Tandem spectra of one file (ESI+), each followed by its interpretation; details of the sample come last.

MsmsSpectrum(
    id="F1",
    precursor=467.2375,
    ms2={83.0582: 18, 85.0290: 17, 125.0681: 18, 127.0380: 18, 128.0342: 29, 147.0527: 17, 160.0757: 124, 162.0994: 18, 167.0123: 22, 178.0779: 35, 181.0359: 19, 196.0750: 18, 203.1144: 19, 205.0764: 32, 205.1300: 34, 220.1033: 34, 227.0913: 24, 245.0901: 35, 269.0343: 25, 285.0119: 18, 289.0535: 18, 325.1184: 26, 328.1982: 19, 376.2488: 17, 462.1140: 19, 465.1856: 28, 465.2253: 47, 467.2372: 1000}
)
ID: Fragments with one fitting formula: 85.0290 C4H5O2+. It comes off at 1.5 min.

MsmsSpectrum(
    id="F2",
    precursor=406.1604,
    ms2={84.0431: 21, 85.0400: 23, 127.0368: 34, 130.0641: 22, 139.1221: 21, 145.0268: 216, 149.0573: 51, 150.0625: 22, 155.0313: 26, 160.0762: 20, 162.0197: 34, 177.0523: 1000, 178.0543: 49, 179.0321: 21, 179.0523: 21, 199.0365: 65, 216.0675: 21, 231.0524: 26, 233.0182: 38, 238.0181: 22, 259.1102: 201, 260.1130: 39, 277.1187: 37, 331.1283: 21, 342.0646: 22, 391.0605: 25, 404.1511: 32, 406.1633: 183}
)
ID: Composition C24H24NO5+; not identified further. A better scan would help confirm this. Estimated probability 0.90. It comes off at 1.4 min.
Assigned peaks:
- 145.0268 C9H5O2+
- 177.0523 C10H9O3+
- 199.0365 C12H7O3+
- 259.1102 C19H15O+
- 406.1633 precursor

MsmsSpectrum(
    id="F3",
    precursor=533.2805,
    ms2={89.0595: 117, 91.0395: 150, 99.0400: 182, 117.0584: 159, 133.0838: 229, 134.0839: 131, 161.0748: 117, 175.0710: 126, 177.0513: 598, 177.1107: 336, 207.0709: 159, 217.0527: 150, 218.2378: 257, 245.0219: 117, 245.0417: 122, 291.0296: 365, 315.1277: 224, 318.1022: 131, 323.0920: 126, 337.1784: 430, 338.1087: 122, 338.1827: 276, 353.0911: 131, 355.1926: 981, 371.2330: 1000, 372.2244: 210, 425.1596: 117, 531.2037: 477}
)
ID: Composition C22H45O14+; not identified further. This ion alone may not settle the call. Some main peaks are unassigned, so the spectrum may be mixed. It comes off at 1.7 min.

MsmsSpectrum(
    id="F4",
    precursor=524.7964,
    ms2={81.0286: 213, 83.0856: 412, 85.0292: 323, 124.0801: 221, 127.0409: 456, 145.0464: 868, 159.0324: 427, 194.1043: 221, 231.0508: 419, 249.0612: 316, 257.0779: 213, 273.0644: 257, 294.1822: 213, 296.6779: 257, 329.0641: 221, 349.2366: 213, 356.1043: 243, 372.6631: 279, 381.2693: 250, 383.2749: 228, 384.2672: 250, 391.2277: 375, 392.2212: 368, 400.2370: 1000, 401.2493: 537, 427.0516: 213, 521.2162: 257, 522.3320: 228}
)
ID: Fragments with one fitting formula: 85.0292 C4H5O2+, 83.0856 C6H11+. It comes off at 4.7 min.

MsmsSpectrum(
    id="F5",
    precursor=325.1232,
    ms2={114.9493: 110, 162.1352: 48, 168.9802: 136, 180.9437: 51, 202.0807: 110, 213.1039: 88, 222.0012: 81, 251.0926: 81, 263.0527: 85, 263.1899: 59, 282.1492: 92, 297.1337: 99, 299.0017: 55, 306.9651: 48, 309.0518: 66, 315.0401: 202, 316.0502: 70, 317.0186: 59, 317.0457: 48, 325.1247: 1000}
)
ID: Composition C14H22NaO7+; not identified further. This ion alone may not settle the call. It comes off at 4.8 min.

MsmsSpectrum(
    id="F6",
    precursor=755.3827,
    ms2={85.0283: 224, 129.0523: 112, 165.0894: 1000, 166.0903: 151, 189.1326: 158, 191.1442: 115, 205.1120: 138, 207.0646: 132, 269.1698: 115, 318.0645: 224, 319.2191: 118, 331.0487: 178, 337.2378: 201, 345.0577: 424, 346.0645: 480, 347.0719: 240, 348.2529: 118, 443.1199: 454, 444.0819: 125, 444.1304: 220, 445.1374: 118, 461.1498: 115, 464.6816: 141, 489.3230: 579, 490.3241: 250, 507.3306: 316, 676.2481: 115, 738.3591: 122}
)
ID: Precursor loses NH3 to 738.3591. Fragments with one fitting formula: 85.0283 C4H5O2+. It comes off at 4.0 min.

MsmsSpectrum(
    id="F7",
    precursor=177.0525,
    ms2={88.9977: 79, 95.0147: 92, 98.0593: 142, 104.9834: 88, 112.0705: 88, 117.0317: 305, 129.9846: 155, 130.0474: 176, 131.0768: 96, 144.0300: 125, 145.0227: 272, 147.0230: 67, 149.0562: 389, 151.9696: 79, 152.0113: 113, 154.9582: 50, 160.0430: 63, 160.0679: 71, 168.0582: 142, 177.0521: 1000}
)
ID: Precursor loses CO to 149.0562, C2H4O2 to 117.0317. It comes off at 0.4 min.

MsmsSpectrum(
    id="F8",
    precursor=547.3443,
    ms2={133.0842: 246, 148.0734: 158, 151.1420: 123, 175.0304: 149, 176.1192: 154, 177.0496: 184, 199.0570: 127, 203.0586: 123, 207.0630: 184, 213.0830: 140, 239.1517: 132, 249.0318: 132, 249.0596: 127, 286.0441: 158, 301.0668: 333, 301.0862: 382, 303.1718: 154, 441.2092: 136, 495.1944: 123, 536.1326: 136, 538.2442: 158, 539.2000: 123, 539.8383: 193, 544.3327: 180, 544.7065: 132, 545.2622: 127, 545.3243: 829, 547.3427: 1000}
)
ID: Best ion formula, uncertain: C26H52NaO10+. This ion alone may not settle the call. It comes off at 3.3 min.

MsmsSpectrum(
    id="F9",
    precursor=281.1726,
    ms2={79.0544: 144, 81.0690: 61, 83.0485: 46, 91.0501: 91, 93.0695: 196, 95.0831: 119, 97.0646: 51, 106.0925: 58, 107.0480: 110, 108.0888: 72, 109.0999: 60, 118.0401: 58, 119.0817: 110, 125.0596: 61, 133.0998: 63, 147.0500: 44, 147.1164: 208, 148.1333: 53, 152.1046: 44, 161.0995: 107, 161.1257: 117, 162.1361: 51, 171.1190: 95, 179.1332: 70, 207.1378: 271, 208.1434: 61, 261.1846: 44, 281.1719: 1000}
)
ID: Best ion formula, uncertain: C16H25O4+. It comes off at 4.4 min.

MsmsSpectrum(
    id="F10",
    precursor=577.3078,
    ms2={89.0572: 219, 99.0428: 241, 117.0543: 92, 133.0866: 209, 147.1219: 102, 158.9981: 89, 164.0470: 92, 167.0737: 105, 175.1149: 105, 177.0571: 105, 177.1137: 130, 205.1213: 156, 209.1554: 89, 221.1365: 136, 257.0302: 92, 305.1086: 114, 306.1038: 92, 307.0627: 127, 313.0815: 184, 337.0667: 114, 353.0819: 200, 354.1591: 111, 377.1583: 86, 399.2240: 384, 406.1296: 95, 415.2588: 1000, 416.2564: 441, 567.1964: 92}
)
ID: Fragments with one fitting formula: 117.0543 C5H9O3+. It comes off at 1.8 min.

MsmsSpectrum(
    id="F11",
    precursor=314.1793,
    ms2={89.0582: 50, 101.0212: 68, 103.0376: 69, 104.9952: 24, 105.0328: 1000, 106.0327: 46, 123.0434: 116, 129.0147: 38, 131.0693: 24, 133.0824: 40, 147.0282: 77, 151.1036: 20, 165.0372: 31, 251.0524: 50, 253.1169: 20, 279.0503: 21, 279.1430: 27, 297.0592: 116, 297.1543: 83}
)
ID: Fragments with one fitting formula: 103.0376 C4H7O3+. Tentative formulas, best first: C12H28NO8+, score 0.49. It comes off at 1.5 min.

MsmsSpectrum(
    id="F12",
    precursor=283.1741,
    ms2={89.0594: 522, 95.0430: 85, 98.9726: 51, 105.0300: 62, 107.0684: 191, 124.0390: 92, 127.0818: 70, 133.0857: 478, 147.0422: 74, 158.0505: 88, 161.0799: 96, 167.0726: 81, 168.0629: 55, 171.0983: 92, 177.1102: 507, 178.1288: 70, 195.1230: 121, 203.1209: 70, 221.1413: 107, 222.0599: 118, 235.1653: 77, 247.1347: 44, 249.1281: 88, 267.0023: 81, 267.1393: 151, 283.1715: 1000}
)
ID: [M+H]+ of C12H26O7; best candidate, uncertain: Hexaethylene glycol, OCCOCCOCCOCCOCCOCCO. Estimated probability 0.58. It comes off at 1.5 min.
Possible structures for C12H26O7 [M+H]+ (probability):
- Hexaethylene glycol, OCCOCCOCCOCCOCCOCCO (0.58)
- not listed (0.42)
Assigned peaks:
- 89.0594 C4H9O2+
- 107.0684 C4H11O3+
- 133.0857 C6H13O3+
- 177.1102 C8H17O4+
- 195.1230 C8H19O5+ (C4H8O2 lost)
- 283.1715 precursor

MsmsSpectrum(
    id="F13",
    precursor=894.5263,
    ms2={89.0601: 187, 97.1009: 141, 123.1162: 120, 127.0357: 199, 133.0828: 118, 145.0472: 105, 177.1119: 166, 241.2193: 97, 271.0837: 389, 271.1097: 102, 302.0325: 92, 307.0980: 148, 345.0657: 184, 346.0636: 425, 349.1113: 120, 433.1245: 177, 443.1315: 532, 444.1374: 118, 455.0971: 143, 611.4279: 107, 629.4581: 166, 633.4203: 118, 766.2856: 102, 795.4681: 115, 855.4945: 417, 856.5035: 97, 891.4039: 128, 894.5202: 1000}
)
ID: Fragments with one fitting formula: 97.1009 C7H13+, 89.0601 C4H9O2+. Possible markers: 89.0601 (polyethylene glycol unit). It comes off at 4.6 min.

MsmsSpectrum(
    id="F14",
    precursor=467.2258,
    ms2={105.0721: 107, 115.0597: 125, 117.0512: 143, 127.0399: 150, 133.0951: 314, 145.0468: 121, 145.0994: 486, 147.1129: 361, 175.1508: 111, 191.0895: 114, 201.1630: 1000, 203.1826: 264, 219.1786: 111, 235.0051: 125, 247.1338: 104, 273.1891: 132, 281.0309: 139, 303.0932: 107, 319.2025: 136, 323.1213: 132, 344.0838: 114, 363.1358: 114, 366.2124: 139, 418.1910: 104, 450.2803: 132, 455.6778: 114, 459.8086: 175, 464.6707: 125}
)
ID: Best ion formula, uncertain: C24H35O9+. A better scan would help confirm this. Some main peaks are unassigned, so the spectrum may be mixed. It comes off at 3.3 min.

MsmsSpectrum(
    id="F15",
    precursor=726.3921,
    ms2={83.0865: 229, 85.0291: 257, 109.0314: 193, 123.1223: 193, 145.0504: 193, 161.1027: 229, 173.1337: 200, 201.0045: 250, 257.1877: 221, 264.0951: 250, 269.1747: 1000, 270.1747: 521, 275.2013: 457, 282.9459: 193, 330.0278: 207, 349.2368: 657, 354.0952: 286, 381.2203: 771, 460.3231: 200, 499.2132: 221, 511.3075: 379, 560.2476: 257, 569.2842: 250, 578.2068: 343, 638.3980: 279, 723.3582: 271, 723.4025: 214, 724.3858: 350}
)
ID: Fragments with one fitting formula: 85.0291 C4H5O2+, 83.0865 C6H11+. It comes off at 4.3 min.

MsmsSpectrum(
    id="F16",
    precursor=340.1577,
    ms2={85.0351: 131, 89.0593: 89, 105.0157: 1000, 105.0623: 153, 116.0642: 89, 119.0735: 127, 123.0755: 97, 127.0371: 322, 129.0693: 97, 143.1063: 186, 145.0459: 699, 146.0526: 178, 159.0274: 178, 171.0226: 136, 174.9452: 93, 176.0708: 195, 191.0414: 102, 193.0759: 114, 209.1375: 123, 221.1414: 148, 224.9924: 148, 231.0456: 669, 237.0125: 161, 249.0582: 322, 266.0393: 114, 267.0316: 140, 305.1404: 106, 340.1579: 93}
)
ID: Best ion formula, uncertain: C13H26NO9+. A better scan would help confirm this. Some main peaks are unassigned, so the spectrum may be mixed. It comes off at 1.7 min.

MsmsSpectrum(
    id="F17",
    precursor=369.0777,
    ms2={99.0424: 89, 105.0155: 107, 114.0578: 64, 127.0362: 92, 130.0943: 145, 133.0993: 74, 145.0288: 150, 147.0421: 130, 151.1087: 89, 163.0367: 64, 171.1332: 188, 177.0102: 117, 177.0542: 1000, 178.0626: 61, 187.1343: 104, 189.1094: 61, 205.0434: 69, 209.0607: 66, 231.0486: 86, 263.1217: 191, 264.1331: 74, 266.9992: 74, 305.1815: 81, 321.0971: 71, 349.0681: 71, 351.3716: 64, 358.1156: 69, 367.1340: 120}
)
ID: Likely formula C16H16O10 ([M+H]+, ion C16H17O10+). A better scan would help confirm this. Estimated probability 0.73. It comes off at 1.4 min.
Possible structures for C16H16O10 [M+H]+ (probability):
- COc1cc(C=CC(=O)OC(=O)CC(O)(CC(=O)O)C(=O)O)ccc1O (0.10)
- not listed (0.90)
Assigned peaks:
- 99.0424 C5H7O2+
- 133.0993 C10H13+
- 145.0288 C9H5O2+
- 147.0421 C9H7O2+
- 177.0542 C10H9O3+
- 209.0607 C14H9O2+
- 231.0486 C9H11O7+

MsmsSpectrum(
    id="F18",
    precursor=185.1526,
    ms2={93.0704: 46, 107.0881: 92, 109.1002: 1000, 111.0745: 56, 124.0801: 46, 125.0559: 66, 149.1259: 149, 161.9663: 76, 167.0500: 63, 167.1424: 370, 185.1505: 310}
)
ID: [M+H]+ of C11H20O2; a weak lead is gamma-Undecalactone, CCCCCCCC1CCC(=O)O1 or something close to it. A better scan would help confirm this. Estimated probability 0.59. It comes off at 3.9 min.
Possible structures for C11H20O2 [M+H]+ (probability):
- CCCCCCC1(C)CCC(=O)O1 (0.20)
- delta-Undecalactone, CCCCCCC1CCCC(=O)O1 (0.09)
- gamma-Undecalactone, CCCCCCCC1CCC(=O)O1 (0.08)
- not listed (0.63)
Assigned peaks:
- 93.0704 C7H9+ (C4H12O2 lost)
- 109.1002 C8H13+ (C3H8O2 lost)
- 167.1424 C11H19O+ (H2O lost)

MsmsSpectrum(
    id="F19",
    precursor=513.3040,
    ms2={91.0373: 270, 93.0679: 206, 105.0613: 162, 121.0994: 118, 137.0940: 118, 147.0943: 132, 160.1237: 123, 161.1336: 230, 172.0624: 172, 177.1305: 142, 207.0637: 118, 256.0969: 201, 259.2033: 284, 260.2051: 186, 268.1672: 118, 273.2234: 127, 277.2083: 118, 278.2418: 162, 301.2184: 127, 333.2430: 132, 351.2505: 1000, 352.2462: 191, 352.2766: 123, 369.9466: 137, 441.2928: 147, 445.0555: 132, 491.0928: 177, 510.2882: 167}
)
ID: Best ion formula, uncertain: C27H45O9+. It comes off at 5.3 min.

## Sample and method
Organism: Citrus sinensis
Mass spectrometer: maXis 4G
Sample: material: leaf; extract: ethanol (100%)
Data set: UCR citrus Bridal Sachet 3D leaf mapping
